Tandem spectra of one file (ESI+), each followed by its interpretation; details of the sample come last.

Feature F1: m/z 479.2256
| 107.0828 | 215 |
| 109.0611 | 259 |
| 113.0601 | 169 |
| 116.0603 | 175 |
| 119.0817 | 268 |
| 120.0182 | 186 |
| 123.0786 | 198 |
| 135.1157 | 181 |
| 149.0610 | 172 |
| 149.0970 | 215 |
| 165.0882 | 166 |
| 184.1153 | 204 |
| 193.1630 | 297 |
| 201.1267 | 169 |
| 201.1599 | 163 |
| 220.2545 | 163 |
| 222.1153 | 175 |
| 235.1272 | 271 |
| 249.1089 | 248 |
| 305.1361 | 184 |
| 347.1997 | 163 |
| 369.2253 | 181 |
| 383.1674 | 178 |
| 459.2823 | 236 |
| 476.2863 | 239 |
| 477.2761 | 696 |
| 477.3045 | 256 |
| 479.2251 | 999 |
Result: Low-mass fragments fit 149.0970 C10H13O+, 113.0601 C6H9O2+. RT 273 s.

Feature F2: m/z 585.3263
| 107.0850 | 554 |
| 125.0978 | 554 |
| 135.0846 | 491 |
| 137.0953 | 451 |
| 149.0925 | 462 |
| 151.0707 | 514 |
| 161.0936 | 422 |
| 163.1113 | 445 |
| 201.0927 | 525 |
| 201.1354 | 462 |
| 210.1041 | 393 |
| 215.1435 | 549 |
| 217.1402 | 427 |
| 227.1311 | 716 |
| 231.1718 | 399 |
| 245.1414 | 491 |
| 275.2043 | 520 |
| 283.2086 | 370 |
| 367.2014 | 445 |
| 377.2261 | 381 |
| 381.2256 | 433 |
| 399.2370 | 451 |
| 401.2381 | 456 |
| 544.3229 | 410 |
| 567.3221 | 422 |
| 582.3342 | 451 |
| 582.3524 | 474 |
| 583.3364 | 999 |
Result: Ion formula C30H49O11+; adduct and structure open. Another ion of the same compound would help confirm this. Some main peaks are unassigned, so the spectrum may be mixed. RT 305 s.

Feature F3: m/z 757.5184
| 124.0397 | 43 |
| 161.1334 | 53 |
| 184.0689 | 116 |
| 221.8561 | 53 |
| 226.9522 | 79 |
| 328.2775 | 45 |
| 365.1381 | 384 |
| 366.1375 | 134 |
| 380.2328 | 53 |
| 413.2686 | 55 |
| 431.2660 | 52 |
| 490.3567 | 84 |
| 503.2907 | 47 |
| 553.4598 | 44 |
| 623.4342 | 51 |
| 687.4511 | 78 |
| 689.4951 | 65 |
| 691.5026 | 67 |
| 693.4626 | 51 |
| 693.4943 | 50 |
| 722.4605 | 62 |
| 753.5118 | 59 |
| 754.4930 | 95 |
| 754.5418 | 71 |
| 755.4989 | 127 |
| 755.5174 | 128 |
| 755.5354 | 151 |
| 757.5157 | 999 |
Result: Low-mass fragments fit 161.1334 C12H17+, 124.0397 C6H6NO2+. RT 467 s.

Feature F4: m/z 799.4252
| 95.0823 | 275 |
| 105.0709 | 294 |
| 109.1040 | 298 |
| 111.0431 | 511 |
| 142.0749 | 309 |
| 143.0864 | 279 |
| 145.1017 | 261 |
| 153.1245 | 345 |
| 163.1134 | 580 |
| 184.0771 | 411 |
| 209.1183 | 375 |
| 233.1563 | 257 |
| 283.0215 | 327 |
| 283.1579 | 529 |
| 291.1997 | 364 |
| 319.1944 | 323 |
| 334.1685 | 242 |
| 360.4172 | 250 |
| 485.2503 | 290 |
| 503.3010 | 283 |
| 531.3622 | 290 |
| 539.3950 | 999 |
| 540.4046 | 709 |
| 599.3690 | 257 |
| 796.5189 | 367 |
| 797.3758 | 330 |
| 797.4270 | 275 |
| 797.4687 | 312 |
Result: Low-mass fragments fit 145.1017 C11H13+, 143.0864 C11H11+. RT 348 s.

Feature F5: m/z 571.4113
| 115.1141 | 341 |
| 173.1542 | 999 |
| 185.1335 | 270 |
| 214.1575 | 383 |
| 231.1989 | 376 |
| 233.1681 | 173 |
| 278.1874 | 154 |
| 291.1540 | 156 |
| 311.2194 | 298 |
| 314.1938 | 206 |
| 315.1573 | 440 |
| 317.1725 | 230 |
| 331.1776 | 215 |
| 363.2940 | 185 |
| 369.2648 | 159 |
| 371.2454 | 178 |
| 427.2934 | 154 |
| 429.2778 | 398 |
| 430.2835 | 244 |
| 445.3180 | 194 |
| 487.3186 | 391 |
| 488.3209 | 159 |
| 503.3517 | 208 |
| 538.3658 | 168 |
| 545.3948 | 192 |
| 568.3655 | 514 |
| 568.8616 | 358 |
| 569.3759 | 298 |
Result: Low-mass fragments fit 173.1542 C10H21O2+. RT 478 s.

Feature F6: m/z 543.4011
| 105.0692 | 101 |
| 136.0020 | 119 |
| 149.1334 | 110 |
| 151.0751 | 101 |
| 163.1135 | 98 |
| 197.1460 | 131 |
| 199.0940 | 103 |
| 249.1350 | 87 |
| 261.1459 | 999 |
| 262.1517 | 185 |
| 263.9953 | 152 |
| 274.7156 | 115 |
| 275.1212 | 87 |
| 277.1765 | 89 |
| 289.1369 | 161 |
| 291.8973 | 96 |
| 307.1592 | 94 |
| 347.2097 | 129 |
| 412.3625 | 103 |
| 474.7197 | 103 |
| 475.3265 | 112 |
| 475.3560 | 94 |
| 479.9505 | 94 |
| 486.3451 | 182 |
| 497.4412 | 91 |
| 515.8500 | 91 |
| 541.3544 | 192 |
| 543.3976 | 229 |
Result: Low-mass fragments fit 149.1334 C11H17+, 105.0692 C8H9+. RT 480 s.

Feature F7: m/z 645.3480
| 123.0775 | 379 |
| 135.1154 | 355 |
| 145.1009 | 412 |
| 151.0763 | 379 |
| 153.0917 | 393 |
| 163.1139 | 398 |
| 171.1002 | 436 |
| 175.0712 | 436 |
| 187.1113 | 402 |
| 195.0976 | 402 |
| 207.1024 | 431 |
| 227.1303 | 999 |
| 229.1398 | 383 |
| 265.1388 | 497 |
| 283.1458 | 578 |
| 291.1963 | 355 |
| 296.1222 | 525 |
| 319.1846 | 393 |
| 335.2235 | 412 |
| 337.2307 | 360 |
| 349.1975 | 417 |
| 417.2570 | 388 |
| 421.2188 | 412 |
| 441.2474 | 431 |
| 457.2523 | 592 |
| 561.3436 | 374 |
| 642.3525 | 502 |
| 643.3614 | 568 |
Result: Ion formula probably C32H53O13+. Another ion of the same compound would help confirm this. RT 291 s.

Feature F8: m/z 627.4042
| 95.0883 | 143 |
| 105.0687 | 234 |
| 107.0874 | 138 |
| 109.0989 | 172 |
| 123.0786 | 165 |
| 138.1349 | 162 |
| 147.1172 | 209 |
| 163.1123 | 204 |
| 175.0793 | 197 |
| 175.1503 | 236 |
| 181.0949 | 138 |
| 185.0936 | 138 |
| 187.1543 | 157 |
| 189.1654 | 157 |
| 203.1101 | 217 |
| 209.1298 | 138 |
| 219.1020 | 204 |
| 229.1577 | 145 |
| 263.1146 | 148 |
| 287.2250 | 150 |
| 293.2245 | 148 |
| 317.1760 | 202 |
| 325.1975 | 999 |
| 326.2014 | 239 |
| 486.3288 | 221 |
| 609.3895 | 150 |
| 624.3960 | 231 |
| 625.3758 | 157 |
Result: Low-mass fragments fit 163.1123 C11H15O+, 147.1172 C11H15+. RT 384 s.

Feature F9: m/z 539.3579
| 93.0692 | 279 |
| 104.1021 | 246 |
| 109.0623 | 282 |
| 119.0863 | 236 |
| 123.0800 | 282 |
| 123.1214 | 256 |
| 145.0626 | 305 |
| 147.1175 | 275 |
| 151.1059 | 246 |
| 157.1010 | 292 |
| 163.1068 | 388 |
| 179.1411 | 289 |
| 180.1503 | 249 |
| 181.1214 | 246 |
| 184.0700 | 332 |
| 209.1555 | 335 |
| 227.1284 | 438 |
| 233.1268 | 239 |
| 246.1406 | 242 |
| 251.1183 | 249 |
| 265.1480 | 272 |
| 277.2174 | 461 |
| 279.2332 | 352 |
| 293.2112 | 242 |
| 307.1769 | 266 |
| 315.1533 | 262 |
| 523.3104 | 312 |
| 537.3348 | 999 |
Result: Low-mass fragments fit 163.1068 C6H15N2O3+, 157.1010 C12H13+, 147.1175 C11H15+, 119.0863 C9H11+, 93.0692 C7H9+. RT 288 s.

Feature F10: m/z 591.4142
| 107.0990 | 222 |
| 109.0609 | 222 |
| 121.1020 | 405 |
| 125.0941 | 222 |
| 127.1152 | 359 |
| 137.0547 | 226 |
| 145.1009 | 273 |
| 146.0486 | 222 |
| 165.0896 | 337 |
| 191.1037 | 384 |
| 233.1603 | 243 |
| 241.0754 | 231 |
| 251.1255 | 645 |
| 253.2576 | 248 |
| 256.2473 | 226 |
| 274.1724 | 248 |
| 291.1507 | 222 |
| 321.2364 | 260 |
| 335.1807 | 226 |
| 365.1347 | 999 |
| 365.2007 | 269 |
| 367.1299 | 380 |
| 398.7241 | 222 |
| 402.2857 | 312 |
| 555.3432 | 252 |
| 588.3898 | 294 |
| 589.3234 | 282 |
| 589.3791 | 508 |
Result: Low-mass fragments fit 145.1009 C11H13+, 121.1020 C9H13+. RT 355 s.

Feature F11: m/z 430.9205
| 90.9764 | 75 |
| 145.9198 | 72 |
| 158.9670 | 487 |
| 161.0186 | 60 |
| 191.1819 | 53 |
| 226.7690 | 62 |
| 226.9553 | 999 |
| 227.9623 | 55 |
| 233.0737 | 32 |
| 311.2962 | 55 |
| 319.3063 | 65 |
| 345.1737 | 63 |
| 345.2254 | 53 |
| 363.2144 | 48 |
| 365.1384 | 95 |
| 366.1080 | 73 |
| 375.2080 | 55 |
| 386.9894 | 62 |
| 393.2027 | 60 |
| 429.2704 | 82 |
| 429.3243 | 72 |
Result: Likely inorganic or metal-containing ion. (p = 0.80). RT 557 s.

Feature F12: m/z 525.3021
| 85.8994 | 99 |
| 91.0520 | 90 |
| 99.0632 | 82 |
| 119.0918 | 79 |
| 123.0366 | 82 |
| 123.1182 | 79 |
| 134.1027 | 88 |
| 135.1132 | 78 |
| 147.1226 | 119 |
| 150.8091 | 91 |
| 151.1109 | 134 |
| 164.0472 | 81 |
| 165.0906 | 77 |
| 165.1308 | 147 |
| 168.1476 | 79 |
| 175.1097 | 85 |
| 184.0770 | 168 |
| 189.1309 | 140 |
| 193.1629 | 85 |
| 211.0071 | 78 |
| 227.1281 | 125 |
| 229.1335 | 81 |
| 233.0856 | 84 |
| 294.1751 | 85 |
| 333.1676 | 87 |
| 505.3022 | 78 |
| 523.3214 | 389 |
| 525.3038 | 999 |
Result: Not annotated. RT 348 s.

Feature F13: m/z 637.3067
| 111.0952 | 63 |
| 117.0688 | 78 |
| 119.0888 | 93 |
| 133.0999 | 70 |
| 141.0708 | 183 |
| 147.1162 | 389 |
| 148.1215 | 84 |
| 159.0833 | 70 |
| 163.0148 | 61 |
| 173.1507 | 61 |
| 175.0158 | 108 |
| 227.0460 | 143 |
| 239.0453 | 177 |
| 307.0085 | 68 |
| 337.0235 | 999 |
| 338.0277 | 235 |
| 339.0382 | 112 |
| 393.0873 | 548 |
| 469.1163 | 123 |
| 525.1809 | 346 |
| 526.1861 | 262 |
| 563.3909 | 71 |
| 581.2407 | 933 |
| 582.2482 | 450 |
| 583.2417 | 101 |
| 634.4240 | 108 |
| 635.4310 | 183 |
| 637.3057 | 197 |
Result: Ion formula probably C33H51O8P2+. (p = 0.58). RT 417 s.
Assigned peaks: 637.3057: precursor; 582.2482: C29H44O8P2+•; 581.2407: C29H43O8P2+ loss of C4H8; 526.1861: C25H36O8P2+•; 525.1809: C25H35O8P2+ loss of C8H16; 469.1163: C21H27O8P2+ loss of C12H24; 393.0873: C15H23O8P2+; 339.0382: C11H17O8P2+; 337.0235: C11H15O8P2+; 227.0460: C10H12O4P+; 175.0158: C6H8O4P+; 163.0148: C5H8O4P+; 147.1162: C11H15+; 141.0708: C11H9+; 117.0688: C9H9+
Chance of each structure for C33H50O8P2 [M+H]+: CC(C)(C)c1ccc(OP2(=O)OCC3(CO2)COP(=O)(Oc2ccc(C(C)(C)C)cc2C(C)(C)C)OC3)c(C(C)(C)C)c1, p=47%; none of these, p=53%

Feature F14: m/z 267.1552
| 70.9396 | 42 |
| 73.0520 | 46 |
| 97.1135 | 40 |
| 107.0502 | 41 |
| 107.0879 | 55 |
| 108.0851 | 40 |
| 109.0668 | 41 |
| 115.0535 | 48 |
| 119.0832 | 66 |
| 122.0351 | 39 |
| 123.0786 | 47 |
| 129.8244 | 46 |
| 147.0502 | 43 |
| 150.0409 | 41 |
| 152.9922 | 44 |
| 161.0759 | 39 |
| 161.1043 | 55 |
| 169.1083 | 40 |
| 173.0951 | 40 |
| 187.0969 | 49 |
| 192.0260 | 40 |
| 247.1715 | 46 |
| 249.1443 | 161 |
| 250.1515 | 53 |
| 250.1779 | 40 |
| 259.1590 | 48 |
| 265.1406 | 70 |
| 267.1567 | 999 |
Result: Neutral losses: H2O to 249.1443. RT 257 s.

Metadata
Organism listed for the study: Homo sapiens
Mass spectrometer: maXis
Preparation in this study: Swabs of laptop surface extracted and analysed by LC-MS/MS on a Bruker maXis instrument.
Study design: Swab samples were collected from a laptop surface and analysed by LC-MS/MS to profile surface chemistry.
Setting: laptop surface
Material: laptop surface swab
Data set: laptop v3
Tags: Laptop
